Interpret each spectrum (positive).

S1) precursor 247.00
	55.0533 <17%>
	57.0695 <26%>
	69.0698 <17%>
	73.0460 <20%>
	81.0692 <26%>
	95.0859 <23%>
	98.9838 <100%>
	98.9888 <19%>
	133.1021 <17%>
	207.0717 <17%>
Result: Formula: undetermined. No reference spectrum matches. tR 829 s.

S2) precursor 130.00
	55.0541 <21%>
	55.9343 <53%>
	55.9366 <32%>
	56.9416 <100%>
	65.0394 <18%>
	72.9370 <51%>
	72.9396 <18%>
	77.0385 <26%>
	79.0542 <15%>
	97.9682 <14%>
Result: Likely inorganic or metal-containing ion. This scan alone may not settle the call. Estimated probability 0.78. tR 830 s.

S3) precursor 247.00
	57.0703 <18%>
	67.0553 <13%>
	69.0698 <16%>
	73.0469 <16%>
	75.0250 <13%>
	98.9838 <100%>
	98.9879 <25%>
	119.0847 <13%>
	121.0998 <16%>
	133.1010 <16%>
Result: Formula: undetermined. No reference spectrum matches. tR 830 s.

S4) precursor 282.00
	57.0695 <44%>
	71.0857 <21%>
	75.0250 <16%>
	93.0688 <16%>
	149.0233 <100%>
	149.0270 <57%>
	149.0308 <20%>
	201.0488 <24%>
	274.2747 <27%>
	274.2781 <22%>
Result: By mass alone: 71.0857 C5H11+, 57.0695 C4H9+. Formula: undetermined. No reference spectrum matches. tR 830 s.

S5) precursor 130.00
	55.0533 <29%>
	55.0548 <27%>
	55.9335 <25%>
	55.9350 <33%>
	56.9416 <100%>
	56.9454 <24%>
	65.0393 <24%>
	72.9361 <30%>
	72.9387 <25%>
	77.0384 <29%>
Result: Likely inorganic or metal-containing ion. This scan alone may not settle the call. Estimated probability 0.78. tR 830 s.

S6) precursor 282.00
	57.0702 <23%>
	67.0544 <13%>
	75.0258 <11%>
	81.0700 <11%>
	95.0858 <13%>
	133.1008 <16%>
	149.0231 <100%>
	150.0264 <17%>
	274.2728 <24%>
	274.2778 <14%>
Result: By mass alone: 81.0700 C6H9+, 67.0544 C5H7+, 57.0702 C4H9+. Formula: undetermined. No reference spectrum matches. tR 830 s.

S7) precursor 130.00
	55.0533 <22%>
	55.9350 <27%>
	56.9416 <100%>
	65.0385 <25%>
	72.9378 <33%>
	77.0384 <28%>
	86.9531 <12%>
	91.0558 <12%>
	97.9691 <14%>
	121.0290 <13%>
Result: Likely inorganic or metal-containing ion. This scan alone may not settle the call. Estimated probability 0.78. tR 831 s.

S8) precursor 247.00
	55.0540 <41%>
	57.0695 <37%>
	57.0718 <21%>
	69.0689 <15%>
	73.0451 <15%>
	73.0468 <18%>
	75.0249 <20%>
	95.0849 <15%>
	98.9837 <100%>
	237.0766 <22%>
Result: By mass alone: 55.0540 C4H7+. Formula: undetermined. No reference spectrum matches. tR 831 s.

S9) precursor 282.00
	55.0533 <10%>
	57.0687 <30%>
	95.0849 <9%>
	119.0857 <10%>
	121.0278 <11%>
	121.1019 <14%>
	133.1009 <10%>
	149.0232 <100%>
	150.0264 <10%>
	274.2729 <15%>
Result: Formula: undetermined. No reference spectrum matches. tR 831 s.

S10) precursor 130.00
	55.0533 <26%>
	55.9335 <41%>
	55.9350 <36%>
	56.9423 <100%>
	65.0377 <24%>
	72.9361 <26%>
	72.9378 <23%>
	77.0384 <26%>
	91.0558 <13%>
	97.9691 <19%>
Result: Likely inorganic or metal-containing ion. This scan alone may not settle the call. Estimated probability 0.78. tR 831 s.

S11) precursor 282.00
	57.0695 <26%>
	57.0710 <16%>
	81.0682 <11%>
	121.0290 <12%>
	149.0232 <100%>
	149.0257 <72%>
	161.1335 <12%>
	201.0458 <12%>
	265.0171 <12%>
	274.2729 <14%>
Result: By mass alone: 57.0695 C4H9+. Formula: undetermined. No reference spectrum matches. tR 832 s.

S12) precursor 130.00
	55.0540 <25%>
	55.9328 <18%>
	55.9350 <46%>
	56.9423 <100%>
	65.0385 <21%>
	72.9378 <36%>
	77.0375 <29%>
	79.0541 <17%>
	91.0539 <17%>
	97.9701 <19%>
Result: Likely inorganic or metal-containing ion. This scan alone may not settle the call. Estimated probability 0.78. tR 832 s.

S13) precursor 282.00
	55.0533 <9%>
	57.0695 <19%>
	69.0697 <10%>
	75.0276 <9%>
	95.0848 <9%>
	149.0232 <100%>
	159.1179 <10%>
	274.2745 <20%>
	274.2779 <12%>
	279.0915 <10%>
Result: By mass alone: 69.0697 C5H9+, 57.0695 C4H9+. Formula: undetermined. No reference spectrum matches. tR 832 s.

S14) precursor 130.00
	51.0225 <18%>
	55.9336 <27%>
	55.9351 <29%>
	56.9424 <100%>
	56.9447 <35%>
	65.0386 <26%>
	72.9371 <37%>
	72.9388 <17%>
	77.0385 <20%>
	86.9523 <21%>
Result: Likely inorganic or metal-containing ion. This scan alone may not settle the call. Estimated probability 0.78. tR 833 s.

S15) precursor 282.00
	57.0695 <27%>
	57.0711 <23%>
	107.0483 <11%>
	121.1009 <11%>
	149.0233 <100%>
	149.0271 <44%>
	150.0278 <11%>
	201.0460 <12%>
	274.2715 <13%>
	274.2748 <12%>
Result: By mass alone: 57.0695 C4H9+. Formula: undetermined. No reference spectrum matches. tR 833 s.

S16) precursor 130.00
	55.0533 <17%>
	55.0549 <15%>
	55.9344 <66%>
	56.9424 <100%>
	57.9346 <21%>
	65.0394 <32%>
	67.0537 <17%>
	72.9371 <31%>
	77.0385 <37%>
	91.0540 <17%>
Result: Likely inorganic or metal-containing ion. This scan alone may not settle the call. Estimated probability 0.78. tR 834 s.

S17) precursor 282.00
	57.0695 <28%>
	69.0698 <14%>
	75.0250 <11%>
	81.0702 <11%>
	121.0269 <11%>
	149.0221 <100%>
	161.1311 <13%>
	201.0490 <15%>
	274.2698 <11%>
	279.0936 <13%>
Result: By mass alone: 81.0702 C6H9+, 69.0698 C5H9+, 57.0695 C4H9+. Formula: undetermined. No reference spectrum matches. tR 834 s.

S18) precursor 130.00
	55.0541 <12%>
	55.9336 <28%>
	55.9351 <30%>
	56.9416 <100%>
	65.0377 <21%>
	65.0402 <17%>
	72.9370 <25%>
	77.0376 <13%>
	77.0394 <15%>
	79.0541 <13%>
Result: Likely inorganic or metal-containing ion. This scan alone may not settle the call. Estimated probability 0.78. tR 834 s.

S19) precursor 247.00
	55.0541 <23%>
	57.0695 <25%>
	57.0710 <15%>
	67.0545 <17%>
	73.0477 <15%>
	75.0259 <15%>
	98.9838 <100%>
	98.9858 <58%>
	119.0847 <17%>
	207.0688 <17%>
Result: By mass alone: 67.0545 C5H7+, 55.0541 C4H7+. Formula: undetermined. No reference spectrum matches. tR 834 s.

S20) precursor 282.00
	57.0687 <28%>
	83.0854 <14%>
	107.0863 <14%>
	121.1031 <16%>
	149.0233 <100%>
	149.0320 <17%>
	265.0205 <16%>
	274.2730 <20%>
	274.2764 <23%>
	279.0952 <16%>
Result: Formula: undetermined. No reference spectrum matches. tR 834 s.

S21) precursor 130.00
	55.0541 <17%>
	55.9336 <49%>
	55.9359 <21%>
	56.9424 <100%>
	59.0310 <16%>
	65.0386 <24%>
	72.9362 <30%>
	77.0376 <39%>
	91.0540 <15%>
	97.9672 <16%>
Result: Likely inorganic or metal-containing ion. This scan alone may not settle the call. Estimated probability 0.78. tR 835 s.

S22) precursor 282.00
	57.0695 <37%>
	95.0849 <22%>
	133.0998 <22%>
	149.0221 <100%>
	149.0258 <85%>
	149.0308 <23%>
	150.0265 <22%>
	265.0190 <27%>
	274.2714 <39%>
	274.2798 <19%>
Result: By mass alone: 57.0695 C4H9+. Formula: undetermined. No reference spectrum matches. tR 835 s.

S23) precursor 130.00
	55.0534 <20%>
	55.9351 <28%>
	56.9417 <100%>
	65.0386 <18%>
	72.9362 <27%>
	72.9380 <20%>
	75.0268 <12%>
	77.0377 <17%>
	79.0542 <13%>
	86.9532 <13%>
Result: Likely inorganic or metal-containing ion. This scan alone may not settle the call. Estimated probability 0.78. tR 836 s.

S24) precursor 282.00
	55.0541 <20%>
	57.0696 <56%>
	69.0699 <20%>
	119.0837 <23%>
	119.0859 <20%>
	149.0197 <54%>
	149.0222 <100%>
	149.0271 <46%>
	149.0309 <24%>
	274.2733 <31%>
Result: By mass alone: 69.0699 C5H9+, 57.0696 C4H9+, 55.0541 C4H7+. Formula: undetermined. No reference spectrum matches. tR 836 s.

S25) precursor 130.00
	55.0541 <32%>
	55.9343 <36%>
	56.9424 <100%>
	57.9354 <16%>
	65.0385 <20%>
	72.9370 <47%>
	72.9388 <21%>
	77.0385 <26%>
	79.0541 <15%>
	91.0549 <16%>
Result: Likely inorganic or metal-containing ion. This scan alone may not settle the call. Estimated probability 0.78. tR 836 s.

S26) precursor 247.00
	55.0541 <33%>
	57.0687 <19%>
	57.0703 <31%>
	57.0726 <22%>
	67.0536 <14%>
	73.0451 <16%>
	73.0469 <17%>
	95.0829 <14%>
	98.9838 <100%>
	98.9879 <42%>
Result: By mass alone: 55.0541 C4H7+. Formula: undetermined. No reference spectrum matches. tR 836 s.

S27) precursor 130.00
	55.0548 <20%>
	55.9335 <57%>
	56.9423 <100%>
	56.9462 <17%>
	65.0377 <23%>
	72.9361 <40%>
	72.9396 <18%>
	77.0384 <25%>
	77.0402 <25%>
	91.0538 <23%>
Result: Likely inorganic or metal-containing ion. This scan alone may not settle the call. Estimated probability 0.78. tR 837 s.

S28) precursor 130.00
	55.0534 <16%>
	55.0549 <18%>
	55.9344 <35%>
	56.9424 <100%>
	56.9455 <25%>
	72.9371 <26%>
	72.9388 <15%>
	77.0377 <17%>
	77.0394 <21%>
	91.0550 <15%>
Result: Likely inorganic or metal-containing ion. This scan alone may not settle the call. Estimated probability 0.78. tR 837 s.

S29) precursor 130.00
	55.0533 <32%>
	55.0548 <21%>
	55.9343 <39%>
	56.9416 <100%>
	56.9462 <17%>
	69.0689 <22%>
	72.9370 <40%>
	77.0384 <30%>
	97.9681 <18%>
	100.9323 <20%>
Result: Likely inorganic or metal-containing ion. This scan alone may not settle the call. Estimated probability 0.78. tR 838 s.

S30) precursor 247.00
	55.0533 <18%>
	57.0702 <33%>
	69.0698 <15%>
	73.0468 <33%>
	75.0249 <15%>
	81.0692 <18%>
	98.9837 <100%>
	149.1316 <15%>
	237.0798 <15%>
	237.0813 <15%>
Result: Formula: undetermined. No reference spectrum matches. tR 838 s.

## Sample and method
Run type: blank
Method: in-house method, reversed-phase LC-HRMS
Tags: Network
Repository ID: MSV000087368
